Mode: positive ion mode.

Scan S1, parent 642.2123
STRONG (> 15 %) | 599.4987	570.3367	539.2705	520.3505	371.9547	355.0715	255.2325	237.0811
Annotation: Likely siloxane background ion. A better scan would help confirm this. tR 776 s.

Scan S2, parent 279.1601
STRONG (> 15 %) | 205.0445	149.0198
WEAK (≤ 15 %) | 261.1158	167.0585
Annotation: The ion is C16H23O4+. A better scan would help confirm this. Much of the strong signal is not assigned to this ion. tR 745 s.

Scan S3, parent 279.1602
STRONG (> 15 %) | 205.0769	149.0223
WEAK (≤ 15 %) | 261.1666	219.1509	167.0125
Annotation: The ion is C16H23O4+. A better scan would help confirm this. Much of the strong signal is not assigned to this ion. tR 717 s.

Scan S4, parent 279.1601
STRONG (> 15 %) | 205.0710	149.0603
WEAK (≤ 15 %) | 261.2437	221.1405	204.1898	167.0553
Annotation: Tentative composition C16H23O4+. Much of the strong signal is not assigned to this ion. tR 726 s.

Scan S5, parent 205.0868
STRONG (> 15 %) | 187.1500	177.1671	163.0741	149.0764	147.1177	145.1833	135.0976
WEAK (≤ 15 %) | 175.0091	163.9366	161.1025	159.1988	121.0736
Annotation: Tentative composition C12H13O3+. A better scan would help confirm this. Much of the strong signal is not assigned to this ion. tR 753 s.

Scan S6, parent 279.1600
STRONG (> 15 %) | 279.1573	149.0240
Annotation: Tentatively Diisobutyl phthalate, CC(C)COC(=O)c1ccccc1C(=O)OCC(C)C or a related isomer (C16H22O4, [M+H]+). tR 775 s.
Peak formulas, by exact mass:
- 149.0240: C8H5O3+
- 279.1573: C16H23O4+ precursor
Structure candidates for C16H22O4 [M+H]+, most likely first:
- Diisobutyl phthalate, CC(C)COC(=O)c1ccccc1C(=O)OCC(C)C 0.52
- Dibutyl phthalate, CCCCOC(=O)c1ccccc1C(=O)OCCCC 0.07
- MEHP, CCCCC(CC)COC(=O)c1ccccc1C(=O)O 0.04
- 2-Methyl butyl propyl phthalate, CCCOC(=O)c1ccccc1C(=O)OCC(C)CC 0.03
- Octyl hydrogen phthalate, CCCCCCCCOC(=O)c1ccccc1C(=O)O 0.03
- none of these 0.31

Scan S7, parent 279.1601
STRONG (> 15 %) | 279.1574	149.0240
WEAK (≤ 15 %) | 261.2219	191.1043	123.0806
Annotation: Tentatively Dibutyl phthalate, CCCCOC(=O)c1ccccc1C(=O)OCCCC or a related isomer (C16H22O4, [M+H]+). Likely class: Benzene and substituted derivatives. tR 744 s.
Peak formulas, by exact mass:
- 149.0240: C8H5O3+
- 279.1574: C16H23O4+ precursor
Structure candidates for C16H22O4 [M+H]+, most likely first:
- Dibutyl phthalate, CCCCOC(=O)c1ccccc1C(=O)OCCCC 0.50
- Diisobutyl phthalate, CC(C)COC(=O)c1ccccc1C(=O)OCC(C)C 0.07
- MEHP, CCCCC(CC)COC(=O)c1ccccc1C(=O)O 0.05
- none of these 0.38

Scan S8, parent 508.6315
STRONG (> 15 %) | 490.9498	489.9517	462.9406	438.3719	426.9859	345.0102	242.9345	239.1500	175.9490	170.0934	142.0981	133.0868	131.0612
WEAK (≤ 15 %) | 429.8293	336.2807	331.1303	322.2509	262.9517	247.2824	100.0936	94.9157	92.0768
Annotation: Fragments with one fitting formula: 170.0934 C7H12N3O2+, 142.0981 C6H12N3O+, 133.0868 C6H13O3+, 131.0612 C8H7N2+. Formula: undetermined. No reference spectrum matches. tR 786 s.

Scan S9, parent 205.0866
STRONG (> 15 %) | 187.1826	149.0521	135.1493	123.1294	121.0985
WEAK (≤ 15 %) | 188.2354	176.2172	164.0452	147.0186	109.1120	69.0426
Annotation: Tentative composition C12H13O3+. A better scan would help confirm this. Much of the strong signal is not assigned to this ion. tR 774 s.

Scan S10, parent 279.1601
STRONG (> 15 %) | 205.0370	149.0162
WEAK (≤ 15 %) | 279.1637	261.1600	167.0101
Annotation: The ion is C16H23O4+. A better scan would help confirm this. Much of the strong signal is not assigned to this ion. tR 765 s.

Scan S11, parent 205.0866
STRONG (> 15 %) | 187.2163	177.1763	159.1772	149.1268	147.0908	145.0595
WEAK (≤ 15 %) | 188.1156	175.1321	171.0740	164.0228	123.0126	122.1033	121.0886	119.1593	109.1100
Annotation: Tentative composition C12H13O3+. A better scan would help confirm this. Much of the strong signal is not assigned to this ion. tR 762 s.

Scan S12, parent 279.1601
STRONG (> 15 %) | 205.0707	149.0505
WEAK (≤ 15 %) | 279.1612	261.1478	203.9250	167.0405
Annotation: The ion is C16H23O4+. A better scan would help confirm this. Much of the strong signal is not assigned to this ion. tR 785 s.

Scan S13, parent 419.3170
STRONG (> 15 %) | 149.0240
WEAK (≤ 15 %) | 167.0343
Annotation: Likely formula C26H42O4 ([M+H]+, ion C26H43O4+). tR 779 s.
Peak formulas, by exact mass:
- 149.0240: C8H5O3+
Structure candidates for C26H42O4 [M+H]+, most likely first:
- Diisononyl phthalate, CC(C)CCCCCCOC(=O)c1ccccc1C(=O)OCCCCCCC(C)C 0.19
- CCCCC(C)COC(=O)c1ccccc1C(=O)OCCC(C)CC(C)CCCC 0.08
- Dinonyl phthalate, CCCCCCCCCOC(=O)c1ccccc1C(=O)OCCCCCCCCC 0.06
- Octyl decyl phthalate, CCCCCCCCCCOC(=O)c1ccccc1C(=O)OCCCCCCCC 0.05
- 1-O-heptyl 2-O-(9-methyldecyl) benzene-1,2-dicarboxylate, CCCCCCCOC(=O)c1ccccc1C(=O)OCCCCCCCCC(C)C 0.04
- none of these 0.58

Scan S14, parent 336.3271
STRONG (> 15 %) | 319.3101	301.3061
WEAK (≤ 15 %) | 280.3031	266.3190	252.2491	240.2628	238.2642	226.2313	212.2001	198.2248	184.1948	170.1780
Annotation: Tentative composition C22H42NO+. A better scan would help confirm this. Much of the strong signal is not assigned to this ion. tR 713 s.

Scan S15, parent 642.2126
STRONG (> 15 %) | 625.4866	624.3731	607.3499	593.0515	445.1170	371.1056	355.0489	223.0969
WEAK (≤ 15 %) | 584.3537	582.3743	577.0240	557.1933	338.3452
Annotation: Likely siloxane background ion. A better scan would help confirm this. tR 786 s.

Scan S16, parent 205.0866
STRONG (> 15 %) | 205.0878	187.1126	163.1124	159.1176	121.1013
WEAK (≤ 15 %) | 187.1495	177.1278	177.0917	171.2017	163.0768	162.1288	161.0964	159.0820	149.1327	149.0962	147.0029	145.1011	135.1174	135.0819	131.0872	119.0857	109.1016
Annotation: Tentative composition C12H13O3+. A better scan would help confirm this. tR 761 s.

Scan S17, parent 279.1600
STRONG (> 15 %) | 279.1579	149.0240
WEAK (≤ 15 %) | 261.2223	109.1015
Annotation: Tentatively Dibutyl phthalate, CCCCOC(=O)c1ccccc1C(=O)OCCCC or a related isomer (C16H22O4, [M+H]+). tR 734 s.
Peak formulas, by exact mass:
- 149.0240: C8H5O3+
- 279.1579: C16H23O4+ precursor
Structure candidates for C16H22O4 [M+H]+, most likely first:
- Dibutyl phthalate, CCCCOC(=O)c1ccccc1C(=O)OCCCC 0.51
- Diisobutyl phthalate, CC(C)COC(=O)c1ccccc1C(=O)OCC(C)C 0.07
- MEHP, CCCCC(CC)COC(=O)c1ccccc1C(=O)O 0.05
- none of these 0.37

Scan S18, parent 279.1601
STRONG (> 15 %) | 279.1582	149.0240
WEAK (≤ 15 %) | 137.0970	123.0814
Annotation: Tentatively Dibutyl phthalate, CCCCOC(=O)c1ccccc1C(=O)OCCCC or a related isomer (C16H22O4, [M+H]+). Likely class: Benzene and substituted derivatives. tR 726 s.
Peak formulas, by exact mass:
- 149.0240: C8H5O3+
- 279.1582: C16H23O4+ precursor
Structure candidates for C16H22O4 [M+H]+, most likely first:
- Dibutyl phthalate, CCCCOC(=O)c1ccccc1C(=O)OCCCC 0.51
- Diisobutyl phthalate, CC(C)COC(=O)c1ccccc1C(=O)OCC(C)C 0.07
- MEHP, CCCCC(CC)COC(=O)c1ccccc1C(=O)O 0.05
- none of these 0.37

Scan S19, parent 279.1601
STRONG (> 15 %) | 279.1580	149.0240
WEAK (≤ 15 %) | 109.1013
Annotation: Likely formula C16H22O4 ([M+H]+, ion C16H23O4+). A better scan would help confirm this. tR 764 s.
Peak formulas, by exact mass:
- 149.0240: C8H5O3+
- 279.1580: C16H23O4+ precursor
Structure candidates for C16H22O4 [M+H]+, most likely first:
- Dibutyl phthalate, CCCCOC(=O)c1ccccc1C(=O)OCCCC 0.23
- Diisobutyl phthalate, CC(C)COC(=O)c1ccccc1C(=O)OCC(C)C 0.06
- Octyl hydrogen phthalate, CCCCCCCCOC(=O)c1ccccc1C(=O)O 0.05
- none of these 0.66

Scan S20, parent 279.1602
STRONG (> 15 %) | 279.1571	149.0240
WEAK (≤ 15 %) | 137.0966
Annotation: Tentatively Dibutyl phthalate, CCCCOC(=O)c1ccccc1C(=O)OCCCC or a related isomer (C16H22O4, [M+H]+). tR 716 s.
Peak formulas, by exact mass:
- 137.0966: C9H13O+
- 149.0240: C8H5O3+
- 279.1571: C16H23O4+ precursor
Structure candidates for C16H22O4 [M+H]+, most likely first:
- Dibutyl phthalate, CCCCOC(=O)c1ccccc1C(=O)OCCCC 0.51
- Diisobutyl phthalate, CC(C)COC(=O)c1ccccc1C(=O)OCC(C)C 0.07
- MEHP, CCCCC(CC)COC(=O)c1ccccc1C(=O)O 0.05
- none of these 0.37

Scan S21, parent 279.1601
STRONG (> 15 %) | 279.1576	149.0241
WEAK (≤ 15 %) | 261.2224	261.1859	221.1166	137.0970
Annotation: Tentatively Dibutyl phthalate, CCCCOC(=O)c1ccccc1C(=O)OCCCC or a related isomer (C16H22O4, [M+H]+). tR 784 s.
Peak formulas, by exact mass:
- 149.0241: C8H5O3+
- 279.1576: C16H23O4+ precursor
Structure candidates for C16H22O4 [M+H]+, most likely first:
- Dibutyl phthalate, CCCCOC(=O)c1ccccc1C(=O)OCCCC 0.50
- Diisobutyl phthalate, CC(C)COC(=O)c1ccccc1C(=O)OCC(C)C 0.07
- MEHP, CCCCC(CC)COC(=O)c1ccccc1C(=O)O 0.05
- none of these 0.38

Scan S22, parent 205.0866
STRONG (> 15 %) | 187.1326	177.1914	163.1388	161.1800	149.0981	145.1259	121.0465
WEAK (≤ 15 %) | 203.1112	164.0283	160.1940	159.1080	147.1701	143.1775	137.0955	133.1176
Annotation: Tentative composition C12H13O3+. A better scan would help confirm this. Much of the strong signal is not assigned to this ion. tR 730 s.

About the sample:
Acquired on: LTQ Velos ETD
Preparation in this study: Modified Folch (MPLEx) extraction of 200 µL CSF; lipids reconstituted in methanol, CSH C18 UPLC, Velos-ETD Orbitrap, positive mode, HCD and CID fragmentation.
Method: lipidomics LC-MS/MS positive mode
Run type: pooled QC
Project: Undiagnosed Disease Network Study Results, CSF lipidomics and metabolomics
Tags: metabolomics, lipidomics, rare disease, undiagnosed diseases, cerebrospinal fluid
